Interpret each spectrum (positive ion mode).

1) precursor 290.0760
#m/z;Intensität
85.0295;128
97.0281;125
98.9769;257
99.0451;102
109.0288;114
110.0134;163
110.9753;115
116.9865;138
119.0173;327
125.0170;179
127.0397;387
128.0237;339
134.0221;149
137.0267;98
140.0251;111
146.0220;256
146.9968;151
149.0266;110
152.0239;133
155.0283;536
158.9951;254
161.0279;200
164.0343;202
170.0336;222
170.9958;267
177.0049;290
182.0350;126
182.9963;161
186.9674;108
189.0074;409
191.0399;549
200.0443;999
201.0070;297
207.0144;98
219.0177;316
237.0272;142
Probably not a sample metabolite as such: calcium adduct ion, CaC6H20NO9+. It comes off at 3 s.

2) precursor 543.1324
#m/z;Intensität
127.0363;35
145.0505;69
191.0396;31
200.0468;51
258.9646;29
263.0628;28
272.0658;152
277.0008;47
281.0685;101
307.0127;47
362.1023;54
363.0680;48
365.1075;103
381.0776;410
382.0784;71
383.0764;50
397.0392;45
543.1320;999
Best ion formula, uncertain: C21H28NaO15+. This spectrum alone may not be enough to confirm it. It comes off at 8 s.

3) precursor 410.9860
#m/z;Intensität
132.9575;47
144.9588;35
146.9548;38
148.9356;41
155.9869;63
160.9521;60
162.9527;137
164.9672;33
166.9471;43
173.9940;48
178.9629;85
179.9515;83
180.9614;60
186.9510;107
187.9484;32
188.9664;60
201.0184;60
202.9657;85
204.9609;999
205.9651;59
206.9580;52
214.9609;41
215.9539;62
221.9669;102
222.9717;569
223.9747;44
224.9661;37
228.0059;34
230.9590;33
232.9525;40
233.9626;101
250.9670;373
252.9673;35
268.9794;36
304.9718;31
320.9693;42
Reads as inorganic or metal-containing ion. It comes off at 21 s.

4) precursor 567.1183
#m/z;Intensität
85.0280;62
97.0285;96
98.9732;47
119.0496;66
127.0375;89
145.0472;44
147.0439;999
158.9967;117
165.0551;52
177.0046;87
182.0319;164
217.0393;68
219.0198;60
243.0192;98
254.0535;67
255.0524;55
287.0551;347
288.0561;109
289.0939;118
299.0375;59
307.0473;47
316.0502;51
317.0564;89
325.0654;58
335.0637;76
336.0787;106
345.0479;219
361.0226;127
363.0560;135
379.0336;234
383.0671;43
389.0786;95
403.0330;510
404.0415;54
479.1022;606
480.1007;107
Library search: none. Formula: undetermined. By mass alone: 97.0285 C5H5O2+, 85.0280 C4H5O2+. It comes off at 183 s.

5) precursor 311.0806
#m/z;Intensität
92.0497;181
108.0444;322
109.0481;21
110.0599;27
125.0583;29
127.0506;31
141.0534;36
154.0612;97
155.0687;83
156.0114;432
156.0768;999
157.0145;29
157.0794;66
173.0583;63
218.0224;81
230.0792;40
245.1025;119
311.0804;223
Likely Sulfadimethoxine, COc1cc(NS(=O)(=O)c2ccc(N)cc2)nc(OC)n1 (C12H14N4O4S, [M+H]+). It comes off at 226 s.
Peak assignments: 92.0497 C6H6N+ (piece *c1ccc(N)cc1); 108.0444 C6H6NO+; 154.0612 C6H8N3O2+ (piece *Nc1cc(OC)nc(OC)n1); 156.0114 C6H6NO2S+ (piece *S(=O)(=O)c1ccc(N)cc1); 156.0768 C6H10N3O2+ (piece *Nc1cc(OC)nc(OC)n1); 218.0224 C6H8N3O4S+ (piece *S(=O)(=O)Nc1cc(OC)nc(OC)n1); 245.1025 C12H13N4O2+ loss of H2O2S; 311.0804 C12H15N4O4S+ precursor
Chance of each structure for C12H14N4O4S [M+H]+: Sulfadimethoxine, COc1cc(NS(=O)(=O)c2ccc(N)cc2)nc(OC)n1 (0.79); sulphamoprine, COc1cc(OC)nc(NS(=O)(=O)c2ccc(N)cc2)n1 (0.09); Sulfadoxine, COc1ncnc(NS(=O)(=O)c2ccc(N)cc2)c1OC (0.05); something else (0.07)

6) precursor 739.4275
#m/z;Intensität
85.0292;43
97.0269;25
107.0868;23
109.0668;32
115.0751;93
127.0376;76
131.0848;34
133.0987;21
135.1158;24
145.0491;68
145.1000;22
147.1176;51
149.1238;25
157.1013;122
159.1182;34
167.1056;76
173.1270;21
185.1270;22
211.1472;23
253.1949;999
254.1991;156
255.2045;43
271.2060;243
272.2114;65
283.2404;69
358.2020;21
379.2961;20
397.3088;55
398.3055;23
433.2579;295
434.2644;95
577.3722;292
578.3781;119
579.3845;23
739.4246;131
Tentatively CC(CCC1(O)OC2CC3C4CC=C5CC(OC6OC(CO)C(O)C(O)C6O)CCC5(C)C4CCC3(C)C2C1C)COC1OC(CO)C(O)C(O)C1O or a related isomer (C39H64O14, [M+H-H2O]+). It comes off at 243 s.
Peak assignments: 85.0292 C4H5O2+; 115.0751 C6H11O2+; 145.0491 C6H9O4+; 147.1176 C11H15+; 157.1013 C12H13+; 253.1949 C19H25+; 271.2060 C19H27O+; 397.3088 C27H41O2+; 433.2579 C25H37O6+; 577.3722 C33H53O8+; 739.4246 C39H63O13+ precursor
Chance of each structure: CC(CCC1(O)OC2CC3C4CC=C5CC(OC6OC(CO)C(O)C(O)C6O)CCC5(C)C4CCC3(C)C2C1C)COC1OC(CO)C(O)C(O)C1O as [M+H-H2O]+ (0.13); Funkioside C, CC1CCC2(OC1)OC1CC3C4CC=C5CC(OC6OC(CO)C(OC7OC(CO)C(O)C(O)C7O)C(O)C6O)CCC5(C)C4CCC3(C)C1C2C as [M+H]+ (0.13); Melongoside F, CC1CCC2(OC1)OC1CC3C4CC=C5CC(OC6OC(CO)C(O)C(O)C6OC6OC(CO)C(O)C(O)C6O)CCC5(C)C4CCC3(C)C1C2C as [M+H]+ (0.07); CC1CCC2(OC1)OC1CC3C4CC=C5CC(OC6OC(CO)C(O)C(OC7OC(CO)C(O)C(O)C7O)C6O)CCC5(C)C4CCC3(C)C1C2C as [M+H]+ (0.04); something else (0.63)

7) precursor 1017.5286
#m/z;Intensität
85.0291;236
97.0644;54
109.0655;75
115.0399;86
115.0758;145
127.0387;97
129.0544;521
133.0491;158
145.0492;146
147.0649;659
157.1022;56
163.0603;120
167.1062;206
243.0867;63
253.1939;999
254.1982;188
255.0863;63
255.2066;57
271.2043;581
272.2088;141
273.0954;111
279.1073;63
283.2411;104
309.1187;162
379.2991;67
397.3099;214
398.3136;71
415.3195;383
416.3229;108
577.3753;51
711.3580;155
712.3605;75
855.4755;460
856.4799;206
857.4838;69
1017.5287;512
The ion is C50H81O21+. Likely class: Steroids and steroid derivatives. It comes off at 244 s.
Peak assignments: 85.0291 C4H5O2+; 97.0644 C6H9O+; 109.0655 C7H9O+; 115.0399 C5H7O3+; 115.0758 C6H11O2+; 127.0387 C6H7O3+; 129.0544 C6H9O3+; 133.0491 C5H9O4+; 145.0492 C6H9O4+; 147.0649 C6H11O4+; 157.1022 C12H13+; 163.0603 C6H11O5+; 167.1062 C10H15O2+; 243.0867 C11H15O6+; 255.0863 C12H15O6+; 279.1073 C11H19O8+; 283.2411 C21H31+; 309.1187 C12H21O9+; 379.2991 C27H39O+; 397.3099 C27H41O2+; 415.3195 C27H43O3+; 577.3753 C33H53O8+; 711.3580 C36H55O14+; 855.4755 C44H71O16+; 1017.5287 C50H81O21+ precursor

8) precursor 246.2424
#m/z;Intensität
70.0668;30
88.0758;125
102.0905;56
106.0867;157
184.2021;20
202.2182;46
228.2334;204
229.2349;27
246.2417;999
The ion is C14H32NO2+. It comes off at 266 s.

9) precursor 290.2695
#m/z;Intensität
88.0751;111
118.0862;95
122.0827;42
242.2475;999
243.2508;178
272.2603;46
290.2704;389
Likely formula C16H35NO3 ([M+H]+, ion C16H36NO3+). Likely class: Organonitrogen compounds. It comes off at 311 s.
Peak assignments: 88.0751 C4H10NO+; 118.0862 C5H12NO2+; 242.2475 C15H32NO+ loss of CH4O2; 290.2704 C16H36NO3+ precursor
Chance of each structure for C16H35NO3 [M+H]+: N,N-bis(2-hydroxyethyl)dodecan-1-amine oxide, CCCCCCCCCCCC[N+]([O-])(CCO)CCO (0.46); something else (0.54)

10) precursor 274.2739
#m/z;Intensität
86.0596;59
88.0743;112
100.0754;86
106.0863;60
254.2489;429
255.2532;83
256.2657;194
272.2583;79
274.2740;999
The ion is C16H36NO2+. It comes off at 315 s.

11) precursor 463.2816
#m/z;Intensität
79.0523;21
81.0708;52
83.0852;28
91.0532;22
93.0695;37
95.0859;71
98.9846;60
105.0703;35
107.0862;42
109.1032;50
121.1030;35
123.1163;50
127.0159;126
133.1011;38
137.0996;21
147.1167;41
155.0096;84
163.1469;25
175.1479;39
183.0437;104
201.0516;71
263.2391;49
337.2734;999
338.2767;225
Tentatively CCCCCC=CCC=CCCCCCCCC(=O)OCC(O)COP(=O)(O)OCC or a related isomer (C23H43O7P, [M+H]+). Likely class: Glycerophospholipids. It comes off at 417 s.
Peak assignments: 81.0708 C6H9+; 95.0859 C7H11+; 98.9846 H4O4P+; 107.0862 C8H11+; 123.1163 C9H15+; 127.0159 C2H8O4P+; 147.1167 C11H15+; 155.0096 C3H8O5P+; 183.0437 C12H7O2+; 201.0516 C5H14O6P+; 337.2734 C21H37O3+
Chance of each structure for C23H43O7P [M+H]+: CCCCCC=CCC=CCCCCCCCC(=O)OCC(O)COP(=O)(O)OCC (0.41); CCCCCC=CCC=CCCCCCCCC(=O)OC(CO)COP(=O)(O)OCC (in silico) (0.05); something else (0.54)

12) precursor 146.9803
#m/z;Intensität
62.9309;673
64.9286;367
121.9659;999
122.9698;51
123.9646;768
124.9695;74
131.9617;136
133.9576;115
Reads as inorganic or metal-containing ion. It comes off at 712 s.

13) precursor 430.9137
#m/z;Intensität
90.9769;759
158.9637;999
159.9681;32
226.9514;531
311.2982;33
Probably not a sample metabolite as such: salt cluster ion, C6H6O12Na7+. It comes off at 712 s.

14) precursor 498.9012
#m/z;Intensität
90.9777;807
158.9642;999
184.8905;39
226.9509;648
Probably not a sample metabolite as such: salt cluster ion, C7H3O10F6Na6+. It comes off at 715 s.

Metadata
Source given for the study: food metagenome
Instrument: maXis
Preparation in this study: Foods extracted in ethanol; C18 reversed-phase UHPLC on a Bruker maXis Impact, positive polarity LC-MS/MS.
Material: food
Method: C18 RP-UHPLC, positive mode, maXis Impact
Dose: 10x dilution
Extract: ethanol
Title: FOOD Project - Plate 1
